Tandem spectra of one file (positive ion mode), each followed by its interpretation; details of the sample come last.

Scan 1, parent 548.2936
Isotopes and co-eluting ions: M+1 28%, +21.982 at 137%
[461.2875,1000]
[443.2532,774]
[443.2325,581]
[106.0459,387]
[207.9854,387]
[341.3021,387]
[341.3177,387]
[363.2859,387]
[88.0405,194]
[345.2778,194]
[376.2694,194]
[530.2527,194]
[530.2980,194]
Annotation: A weak lead: LPS 18:0, C24H48NO9P, [M+Na]+. This scan alone may not settle the call. Estimated probability 0.66. It comes off at 235 s.

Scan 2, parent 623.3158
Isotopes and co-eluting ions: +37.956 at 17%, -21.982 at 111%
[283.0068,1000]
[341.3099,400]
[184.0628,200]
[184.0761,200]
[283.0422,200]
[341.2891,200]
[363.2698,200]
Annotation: A weak lead: LPI 18:0, C27H53O12P, [M+Na]+. This scan alone may not settle the call. Estimated probability 0.69. It comes off at 236 s.

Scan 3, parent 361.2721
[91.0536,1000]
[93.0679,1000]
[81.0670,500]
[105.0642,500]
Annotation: C21H38NaO3+; most likely C21H38O3 as [M+Na]+. No structure assigned. This ion alone may not settle the call. Estimated probability 0.79. It comes off at 235 s.

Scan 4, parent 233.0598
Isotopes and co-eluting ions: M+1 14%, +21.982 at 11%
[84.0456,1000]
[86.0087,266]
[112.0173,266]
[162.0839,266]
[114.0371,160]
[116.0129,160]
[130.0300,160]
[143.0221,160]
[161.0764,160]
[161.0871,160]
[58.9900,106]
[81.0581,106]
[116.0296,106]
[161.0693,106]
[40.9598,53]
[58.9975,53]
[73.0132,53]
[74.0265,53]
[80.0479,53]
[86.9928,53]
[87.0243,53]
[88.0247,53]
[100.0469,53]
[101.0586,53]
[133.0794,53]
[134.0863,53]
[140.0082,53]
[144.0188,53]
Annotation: Tentative composition C8H13N2O4S+. This scan alone may not settle the call. Estimated probability 0.80. It comes off at 236 s.

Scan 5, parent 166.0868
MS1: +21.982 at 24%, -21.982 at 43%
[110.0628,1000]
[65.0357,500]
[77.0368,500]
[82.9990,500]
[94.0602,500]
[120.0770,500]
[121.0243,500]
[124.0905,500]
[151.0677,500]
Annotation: Tentative composition C9H12NO2+. Much of the strong signal is not assigned to this ion. It comes off at 240 s.

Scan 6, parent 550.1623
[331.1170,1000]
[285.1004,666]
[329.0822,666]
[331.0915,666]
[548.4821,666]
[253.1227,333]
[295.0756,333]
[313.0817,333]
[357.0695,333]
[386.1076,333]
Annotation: Tentative composition C26H29N3NaO7S+. This ion alone may not settle the call. Estimated probability 0.72. It comes off at 241 s.

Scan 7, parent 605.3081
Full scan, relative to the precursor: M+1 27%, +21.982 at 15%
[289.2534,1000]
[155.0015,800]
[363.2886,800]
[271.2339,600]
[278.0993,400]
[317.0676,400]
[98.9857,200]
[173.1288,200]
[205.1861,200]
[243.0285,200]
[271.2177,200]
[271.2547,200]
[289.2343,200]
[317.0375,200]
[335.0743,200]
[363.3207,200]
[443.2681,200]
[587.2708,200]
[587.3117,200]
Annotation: Tentative composition C27H51NaO11P+. This ion alone may not settle the call. Estimated probability 0.80. It comes off at 238 s.

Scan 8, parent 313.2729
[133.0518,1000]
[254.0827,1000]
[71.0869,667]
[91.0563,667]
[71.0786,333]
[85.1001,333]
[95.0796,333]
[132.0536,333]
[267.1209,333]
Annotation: Tentative composition C19H37O3+. This scan alone may not settle the call. Much of the strong signal is not assigned to this ion. The spectrum may be mixed. It comes off at 239 s.

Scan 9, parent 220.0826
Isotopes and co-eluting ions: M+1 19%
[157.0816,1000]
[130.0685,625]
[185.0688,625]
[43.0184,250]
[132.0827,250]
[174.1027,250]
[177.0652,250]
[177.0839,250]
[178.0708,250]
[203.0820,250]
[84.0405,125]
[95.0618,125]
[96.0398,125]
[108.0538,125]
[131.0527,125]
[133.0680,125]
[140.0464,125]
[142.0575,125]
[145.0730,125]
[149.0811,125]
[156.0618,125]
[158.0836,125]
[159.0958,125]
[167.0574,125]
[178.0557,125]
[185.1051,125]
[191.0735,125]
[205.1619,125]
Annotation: Tentative composition C9H10N5O2+. This ion alone may not settle the call. Much of the strong signal is not assigned to this ion. It comes off at 240 s.

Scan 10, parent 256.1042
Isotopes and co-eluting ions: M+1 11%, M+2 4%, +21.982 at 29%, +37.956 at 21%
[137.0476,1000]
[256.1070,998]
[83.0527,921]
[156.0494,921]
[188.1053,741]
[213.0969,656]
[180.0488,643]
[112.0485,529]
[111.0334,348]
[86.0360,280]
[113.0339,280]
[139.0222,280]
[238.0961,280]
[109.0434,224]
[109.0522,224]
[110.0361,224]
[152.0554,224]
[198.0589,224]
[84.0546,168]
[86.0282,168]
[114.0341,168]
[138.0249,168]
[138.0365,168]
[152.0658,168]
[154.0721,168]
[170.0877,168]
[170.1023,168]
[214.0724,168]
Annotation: Neutral losses: HNCO to 213.0969, C3H2O3 to 170.1023. It comes off at 237 s.

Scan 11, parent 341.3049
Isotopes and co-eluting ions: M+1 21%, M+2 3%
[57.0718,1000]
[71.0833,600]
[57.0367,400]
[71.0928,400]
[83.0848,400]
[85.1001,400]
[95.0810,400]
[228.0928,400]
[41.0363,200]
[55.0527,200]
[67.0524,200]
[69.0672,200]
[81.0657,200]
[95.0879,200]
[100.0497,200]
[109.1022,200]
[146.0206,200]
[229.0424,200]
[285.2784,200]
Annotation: The ion is C21H41O3+. This scan alone may not settle the call. Much of the strong signal is not assigned to this ion. It comes off at 236 s.

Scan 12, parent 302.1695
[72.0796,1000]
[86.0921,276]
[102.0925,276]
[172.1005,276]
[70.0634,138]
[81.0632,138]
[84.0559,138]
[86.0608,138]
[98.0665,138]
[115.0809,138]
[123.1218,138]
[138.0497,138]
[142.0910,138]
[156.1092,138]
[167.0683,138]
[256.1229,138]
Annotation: Tentative composition C13H24N3O5+. This ion alone may not settle the call. Estimated probability 0.53. The spectrum may be mixed. It comes off at 236 s.

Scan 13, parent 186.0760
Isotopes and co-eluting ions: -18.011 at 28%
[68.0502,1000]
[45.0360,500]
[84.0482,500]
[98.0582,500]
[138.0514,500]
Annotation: The ion is C8H12NO4+. This scan alone may not settle the call. It comes off at 239 s.

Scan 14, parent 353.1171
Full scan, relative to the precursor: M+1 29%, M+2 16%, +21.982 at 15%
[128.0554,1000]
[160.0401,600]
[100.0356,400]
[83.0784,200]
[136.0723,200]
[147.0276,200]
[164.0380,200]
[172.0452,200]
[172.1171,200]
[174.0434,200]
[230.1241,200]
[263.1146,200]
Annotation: The ion is C16H21N2O5S+. Likely class: Carboxylic acids and derivatives. This scan alone may not settle the call. Estimated probability 0.98. It comes off at 240 s.

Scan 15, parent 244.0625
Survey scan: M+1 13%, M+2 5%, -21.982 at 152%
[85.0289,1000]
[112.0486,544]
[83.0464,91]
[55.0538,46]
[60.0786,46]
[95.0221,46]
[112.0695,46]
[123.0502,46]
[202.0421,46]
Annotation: Tentatively N-Acetyl-S- (3-hydroxypropyl)-cysteine, CC(=O)NC(CSCCCO)C(=O)O (C8H15NO4S, [M+Na]+). This ion alone may not settle the call. Estimated probability 0.68. It comes off at 241 s.

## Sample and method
Organism or sample type: Homo sapiens
Acquired on: ABI Sciex 6600 TripleTOF
Strain: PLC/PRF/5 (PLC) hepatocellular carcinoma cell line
Material: Cultured cells
Genotype: circLARP2 knockout
Run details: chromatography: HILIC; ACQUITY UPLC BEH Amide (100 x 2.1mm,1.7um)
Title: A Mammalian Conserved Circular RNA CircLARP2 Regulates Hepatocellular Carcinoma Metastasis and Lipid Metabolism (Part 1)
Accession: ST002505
